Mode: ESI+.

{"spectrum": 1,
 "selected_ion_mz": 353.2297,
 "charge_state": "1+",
 "ions": [[81.0700, 57, "C6H9+"], [95.0856, 60, "C7H11+"], [105.0700, 65, "C8H9+"], [107.0856, 68, "C8H11+"], [119.0858, 68, "C9H11+"], [133.1014, 62, "C10H13+"], [145.1014, 84, "C11H13+"], [147.1171, 86, "C11H15+"], [159.1168, 79, "C12H15+"], [185.1328, 54, "C14H17+"], [199.1485, 69, "C15H19+"], [213.1640, 100, "C16H21+"], [245.1535, 53], [353.2299, 66, "precursor"]]}
Result: Tentative composition C18H34NaO5+. A better scan would help confirm this. tR 4.3 min.

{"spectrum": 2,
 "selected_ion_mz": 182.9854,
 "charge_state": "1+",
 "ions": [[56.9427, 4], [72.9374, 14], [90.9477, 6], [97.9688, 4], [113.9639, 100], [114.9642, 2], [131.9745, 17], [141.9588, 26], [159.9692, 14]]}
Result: Likely inorganic or metal-containing ion. tR 4.6 min.

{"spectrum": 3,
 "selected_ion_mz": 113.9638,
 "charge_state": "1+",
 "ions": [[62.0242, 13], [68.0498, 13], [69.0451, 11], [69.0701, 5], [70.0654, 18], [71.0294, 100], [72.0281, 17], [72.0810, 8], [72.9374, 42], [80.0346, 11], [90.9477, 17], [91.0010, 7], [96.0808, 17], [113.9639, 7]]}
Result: Unknown. tR 4.5 min.

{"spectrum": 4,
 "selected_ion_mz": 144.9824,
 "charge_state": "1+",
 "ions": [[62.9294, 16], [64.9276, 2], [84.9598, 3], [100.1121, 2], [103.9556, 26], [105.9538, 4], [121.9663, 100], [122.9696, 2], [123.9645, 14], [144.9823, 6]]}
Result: Likely inorganic or metal-containing ion. tR 4.5 min.

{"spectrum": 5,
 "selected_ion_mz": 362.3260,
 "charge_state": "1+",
 "ions": [[58.0656, 3, "C3H8N+"], [70.0654, 3, "C4H8N+"], [71.0494, 3, "C4H7O+"], [85.0285, 14, "C4H5O2+"], [91.0543, 10, "C7H7+"], [91.8894, 5], [91.8924, 6], [132.1022, 6, "C6H14NO2+"], [146.1176, 7, "C7H16NO2+"], [239.7674, 3], [270.2431, 4], [300.2894, 52, "C18H38NO2+ (loss of C2H6O2)"], [301.2923, 7], [362.3262, 100, "precursor"]]}
Result: Tentative composition C20H44NO4+. tR 4.3 min.
Candidates for C20H43NO4 [M+H]+, with the chance of each: 0.15 CCCCCCCCCCCCN(CCOCCO)CCOCCO; 0.85 other

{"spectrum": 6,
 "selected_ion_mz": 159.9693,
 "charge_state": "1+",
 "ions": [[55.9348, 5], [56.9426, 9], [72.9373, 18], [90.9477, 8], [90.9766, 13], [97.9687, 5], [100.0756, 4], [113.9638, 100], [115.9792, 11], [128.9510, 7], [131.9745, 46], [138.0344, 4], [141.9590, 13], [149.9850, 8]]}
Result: Likely inorganic or metal-containing ion. tR 4.6 min.

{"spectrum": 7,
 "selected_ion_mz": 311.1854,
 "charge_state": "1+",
 "ions": [[57.0704, 19, "C4H9+"], [90.9766, 7], [95.0856, 6, "C7H11+"], [153.0550, 9, "C8H9O3+"], [191.1070, 6, "C12H15O2+"], [192.9109, 6], [209.1175, 91, "C12H17O3+"], [210.1209, 13], [230.8897, 6], [237.1121, 100, "C13H17O4+ (loss of C4H10O)"], [238.1157, 14], [248.9006, 19], [255.1225, 19, "C13H19O5+ (loss of C4H8)"], [293.1749, 9, "C17H25O4+ (loss of H2O)"]]}
Result: Likely formula C17H26O5 ([M+H]+, ion C17H27O5+). tR 4.6 min.

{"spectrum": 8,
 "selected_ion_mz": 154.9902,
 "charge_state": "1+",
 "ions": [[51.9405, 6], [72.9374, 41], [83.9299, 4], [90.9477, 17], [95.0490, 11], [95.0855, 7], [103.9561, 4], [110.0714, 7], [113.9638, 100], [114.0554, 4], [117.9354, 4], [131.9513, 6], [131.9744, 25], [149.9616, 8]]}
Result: Likely inorganic or metal-containing ion. tR 4.5 min.

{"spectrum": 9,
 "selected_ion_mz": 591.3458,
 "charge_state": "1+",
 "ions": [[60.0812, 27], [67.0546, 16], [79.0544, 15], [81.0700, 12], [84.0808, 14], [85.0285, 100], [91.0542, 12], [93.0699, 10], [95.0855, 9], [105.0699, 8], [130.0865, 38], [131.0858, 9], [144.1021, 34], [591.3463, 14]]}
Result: Tentative formulas, best first: C32H51N2O6S+ (100% of fragment height). If C32H51N2O6S+: fragments: 144.1021 C7H14NO2+, 131.0858 C10H11+, 130.0865 C6H12NO2+, 105.0699 C8H9+, 95.0855 C7H11+, 93.0699 C7H9+, 91.0542 C7H7+, 85.0285 C4H5O2+, 84.0808 C5H10N+, 81.0700 C6H9+, 79.0544 C6H7+, 67.0546 C5H7+, 60.0812 C3H10N+. tR 4.3 min.

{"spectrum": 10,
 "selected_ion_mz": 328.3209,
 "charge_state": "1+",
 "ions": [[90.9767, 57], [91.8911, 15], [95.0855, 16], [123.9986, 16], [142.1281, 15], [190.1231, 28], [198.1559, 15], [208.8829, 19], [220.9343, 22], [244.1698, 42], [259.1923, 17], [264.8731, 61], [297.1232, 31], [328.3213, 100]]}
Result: Tentative composition C20H42NO2+. tR 4.4 min.

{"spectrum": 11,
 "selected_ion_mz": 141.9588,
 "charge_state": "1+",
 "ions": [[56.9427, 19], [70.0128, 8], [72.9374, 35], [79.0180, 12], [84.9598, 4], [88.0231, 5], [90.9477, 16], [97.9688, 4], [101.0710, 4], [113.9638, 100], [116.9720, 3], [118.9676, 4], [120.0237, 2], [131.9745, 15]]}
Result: Likely inorganic or metal-containing ion. tR 4.5 min.

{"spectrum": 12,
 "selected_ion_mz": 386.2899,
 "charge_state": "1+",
 "ions": [[60.0812, 17, "C3H10N+"], [67.0546, 12, "C5H7+"], [81.0700, 15, "C6H9+"], [83.0856, 23, "C6H11+"], [85.0285, 17, "C4H5O2+"], [95.0855, 56, "C7H11+"], [97.1012, 6, "C7H13+"], [109.1013, 51, "C8H13+"], [123.1170, 10, "C9H15+"], [144.1021, 7, "C7H14NO2+"], [165.1639, 16, "C12H21+"], [183.1746, 17, "C12H23O+"], [327.2166, 6, "C18H31O5+ (loss of C3H9N)"], [386.2899, 100, "precursor"]]}
Result: Likely formula C21H39NO5 ([M+H]+, ion C21H40NO5+). tR 4.3 min.

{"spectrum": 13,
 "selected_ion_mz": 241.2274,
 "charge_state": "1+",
 "ions": [[55.0547, 4, "C4H7+"], [61.0400, 10], [69.0702, 14, "C5H9+"], [73.0399, 63, "C2H5N2O+"], [83.0856, 11, "C6H11+"], [111.1169, 5, "C8H15+"], [131.9745, 9], [159.9693, 17], [177.9800, 6], [198.2219, 32, "C13H28N+ (loss of HNCO)"], [199.2253, 6], [200.2377, 5], [223.1695, 4], [241.2273, 100, "precursor"]]}
Result: Likely formula C14H28N2O ([M+H]+, ion C14H29N2O+). tR 4.4 min.
Candidates for C14H28N2O [M+H]+, with the chance of each: 0.08 5,5-dipentyl-1,3-diazinan-2-one, CCCCCC1(CCCCC)CNC(=O)NC1; 0.08 4-undecylimidazolidin-2-one, CCCCCCCCCCCC1CNC(=O)N1; 0.84 other

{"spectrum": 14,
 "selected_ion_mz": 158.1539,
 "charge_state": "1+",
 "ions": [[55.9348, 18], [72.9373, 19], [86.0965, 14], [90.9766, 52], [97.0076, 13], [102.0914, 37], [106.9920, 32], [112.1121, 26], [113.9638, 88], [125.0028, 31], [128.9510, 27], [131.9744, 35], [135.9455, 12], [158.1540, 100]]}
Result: Ion formula C9H20NO+; adduct and structure open. A better scan would help confirm this. Some main peaks are unassigned, so the spectrum may be mixed. tR 4.5 min.

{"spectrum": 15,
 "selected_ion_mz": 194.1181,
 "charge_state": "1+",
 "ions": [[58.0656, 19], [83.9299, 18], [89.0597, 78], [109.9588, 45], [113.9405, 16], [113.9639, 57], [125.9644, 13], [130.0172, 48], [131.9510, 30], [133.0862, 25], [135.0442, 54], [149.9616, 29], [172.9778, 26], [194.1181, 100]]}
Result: Tentative composition C11H16NO2+. The call may need more than this one scan. Some main peaks are unassigned, so the spectrum may be mixed. tR 4.6 min.

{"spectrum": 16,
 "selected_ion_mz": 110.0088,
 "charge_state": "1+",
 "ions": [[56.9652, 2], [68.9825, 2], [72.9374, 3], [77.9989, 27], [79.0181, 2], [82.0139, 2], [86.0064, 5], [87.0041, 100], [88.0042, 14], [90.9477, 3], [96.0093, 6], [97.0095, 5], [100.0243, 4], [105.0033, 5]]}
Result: Likely magnesium adduct ion: MgC3H4NO2+. tR 4.4 min.

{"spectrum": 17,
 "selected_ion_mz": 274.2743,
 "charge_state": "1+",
 "ions": [[51.0072, 2], [70.0653, 3], [88.0758, 7], [90.9767, 12], [91.8908, 4], [102.0912, 3], [106.0863, 8], [203.0570, 3], [229.8749, 3], [256.2635, 6, "C16H34NO+ (loss of H2O)"], [274.2740, 100, "precursor"]]}
Result: Ion formula C16H36NO2+; adduct and structure open. Likely class: Fatty Acyls. tR 4.6 min.

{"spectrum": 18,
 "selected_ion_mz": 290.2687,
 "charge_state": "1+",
 "ions": [[56.0499, 5, "C3H6N+"], [58.0655, 6, "C3H8N+"], [74.0603, 7, "C3H8NO+"], [78.9844, 3], [88.0758, 7, "C4H10NO+"], [91.8920, 4], [107.0704, 4, "C4H11O3+"], [107.0857, 5, "C8H11+"], [122.0814, 5, "C4H12NO3+"], [209.1750, 3], [228.8970, 3], [242.2477, 36, "C15H32NO+ (loss of CH4O2)"], [290.2690, 100, "precursor"]]}
Result: [M+H]+ of C16H35NO3; a weak lead is N,N-bis(2-hydroxyethyl)dodecan-1-amine oxide, CCCCCCCCCCCC[N+]([O-])(CCO)CCO or something close to it. Likely class: Organonitrogen compounds. tR 4.3 min.
Candidates for C16H35NO3 [M+H]+, with the chance of each: 0.59 N,N-bis(2-hydroxyethyl)dodecan-1-amine oxide, CCCCCCCCCCCC[N+]([O-])(CCO)CCO; 0.41 other

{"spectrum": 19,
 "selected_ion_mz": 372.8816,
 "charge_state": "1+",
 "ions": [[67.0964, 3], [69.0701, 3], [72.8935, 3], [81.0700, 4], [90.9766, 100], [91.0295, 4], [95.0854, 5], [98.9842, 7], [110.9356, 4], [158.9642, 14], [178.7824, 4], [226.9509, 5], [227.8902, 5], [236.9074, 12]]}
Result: Likely inorganic or metal-containing ion. tR 4.6 min.

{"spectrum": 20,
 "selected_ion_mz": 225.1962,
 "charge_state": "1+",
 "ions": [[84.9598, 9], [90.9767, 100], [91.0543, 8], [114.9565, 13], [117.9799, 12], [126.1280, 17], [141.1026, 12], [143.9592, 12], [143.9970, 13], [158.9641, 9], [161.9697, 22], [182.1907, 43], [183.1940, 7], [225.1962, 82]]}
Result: Tentative composition C13H25N2O+. The call may need more than this one scan. Some main peaks are unassigned, so the spectrum may be mixed. tR 4.5 min.

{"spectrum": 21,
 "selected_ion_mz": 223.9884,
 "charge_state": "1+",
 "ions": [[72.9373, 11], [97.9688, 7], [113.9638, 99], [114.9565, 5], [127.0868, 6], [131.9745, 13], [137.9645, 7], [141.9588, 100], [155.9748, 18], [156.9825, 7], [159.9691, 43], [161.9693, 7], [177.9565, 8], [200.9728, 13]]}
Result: Likely inorganic or metal-containing ion. tR 4.4 min.

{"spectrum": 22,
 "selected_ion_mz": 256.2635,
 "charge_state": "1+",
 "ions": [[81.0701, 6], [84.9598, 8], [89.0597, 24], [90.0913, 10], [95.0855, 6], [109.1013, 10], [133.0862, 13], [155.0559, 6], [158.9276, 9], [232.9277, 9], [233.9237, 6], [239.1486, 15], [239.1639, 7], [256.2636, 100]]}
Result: Tentative composition C16H34NO+. The call may need more than this one scan. tR 4.4 min.

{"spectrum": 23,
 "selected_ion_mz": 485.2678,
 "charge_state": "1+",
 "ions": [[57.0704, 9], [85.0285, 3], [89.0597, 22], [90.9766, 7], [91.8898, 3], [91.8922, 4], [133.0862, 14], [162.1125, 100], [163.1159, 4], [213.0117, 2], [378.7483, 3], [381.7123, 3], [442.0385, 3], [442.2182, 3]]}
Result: Tentative formulas, best first: C24H41N2O6S+ (54% of fragment height). Small ions: 162.1125 C7H16NO3+, 133.0862 C6H13O3+, 89.0597 C4H9O2+, 57.0704 C4H9+. tR 4.4 min.

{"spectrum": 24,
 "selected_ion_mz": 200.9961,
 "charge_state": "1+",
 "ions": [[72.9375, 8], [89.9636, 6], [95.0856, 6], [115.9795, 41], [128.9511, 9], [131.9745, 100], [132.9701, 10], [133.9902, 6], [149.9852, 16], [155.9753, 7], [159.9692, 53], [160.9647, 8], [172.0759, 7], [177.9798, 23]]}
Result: Likely inorganic or metal-containing ion. tR 4.6 min.

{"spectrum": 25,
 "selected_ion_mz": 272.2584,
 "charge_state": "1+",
 "ions": [[57.0703, 6, "C4H9+"], [58.0656, 14, "C3H8N+"], [71.0858, 4, "C5H11+"], [84.9597, 1], [85.1013, 1, "C6H13+"], [90.9767, 4], [100.0758, 1], [104.0707, 21, "C4H10NO2+"], [174.9002, 1], [192.9113, 1], [248.9003, 1], [254.2479, 2, "C16H32NO+ (loss of H2O)"], [256.2642, 1], [272.2584, 100, "precursor"]]}
Result: Likely 2-(Dodecyldimethylammonio)acetate, CCCCCCCCCCCC[N+](C)(C)CC(=O)[O-] or a close isomer (C16H33NO2, [M+H]+). Likely class: Carboxylic acids and derivatives. tR 4.4 min.
Candidates for C16H33NO2 [M+H]+, with the chance of each: 0.81 2-(Dodecyldimethylammonio)acetate, CCCCCCCCCCCC[N+](C)(C)CC(=O)[O-]; 0.19 other

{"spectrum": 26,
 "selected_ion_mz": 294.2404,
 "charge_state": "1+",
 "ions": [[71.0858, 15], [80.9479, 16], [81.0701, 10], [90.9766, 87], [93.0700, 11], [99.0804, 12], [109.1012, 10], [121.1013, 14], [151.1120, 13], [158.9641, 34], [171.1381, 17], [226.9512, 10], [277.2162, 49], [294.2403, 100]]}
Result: Ion formula C16H33NNaO2+; adduct and structure open. Another ion of the same compound would help confirm this. tR 4.4 min.

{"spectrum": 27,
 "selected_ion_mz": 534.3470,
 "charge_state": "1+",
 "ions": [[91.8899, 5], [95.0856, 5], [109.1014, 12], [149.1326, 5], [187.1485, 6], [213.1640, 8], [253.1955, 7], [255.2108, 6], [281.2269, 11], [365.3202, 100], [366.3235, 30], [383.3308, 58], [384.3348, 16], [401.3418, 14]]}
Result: Ion formula C27H52NO7S+; adduct and structure open. A better scan would help confirm this. tR 4.5 min.

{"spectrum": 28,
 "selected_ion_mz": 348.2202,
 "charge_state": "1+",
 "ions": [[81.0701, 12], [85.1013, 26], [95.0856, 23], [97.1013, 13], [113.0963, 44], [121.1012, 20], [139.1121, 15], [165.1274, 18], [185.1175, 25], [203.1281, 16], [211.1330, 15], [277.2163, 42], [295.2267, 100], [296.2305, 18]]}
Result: Small ions: 139.1121 C9H15O+, 121.1012 C9H13+, 113.0963 C7H13O+, 97.1013 C7H13+, 95.0856 C7H11+, 85.1013 C6H13+, 81.0701 C6H9+. tR 4.5 min.

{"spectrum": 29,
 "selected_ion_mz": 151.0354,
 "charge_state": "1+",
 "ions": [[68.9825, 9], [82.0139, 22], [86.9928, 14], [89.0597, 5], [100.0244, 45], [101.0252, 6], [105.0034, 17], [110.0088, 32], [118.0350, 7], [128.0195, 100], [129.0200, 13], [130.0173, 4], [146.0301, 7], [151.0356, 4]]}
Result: Likely magnesium adduct ion: MgC5H7N2O2+. tR 4.6 min.

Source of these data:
Species: Homo sapiens
Mass spectrometer: Q Exactive
Preparation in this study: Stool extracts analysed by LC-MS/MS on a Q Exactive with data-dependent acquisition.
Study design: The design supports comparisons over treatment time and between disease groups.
Sample: clinical group: inflammatory bowel disease; material: feces; time: week 0
Study: Untargeted Metabolomics Samples UCSD
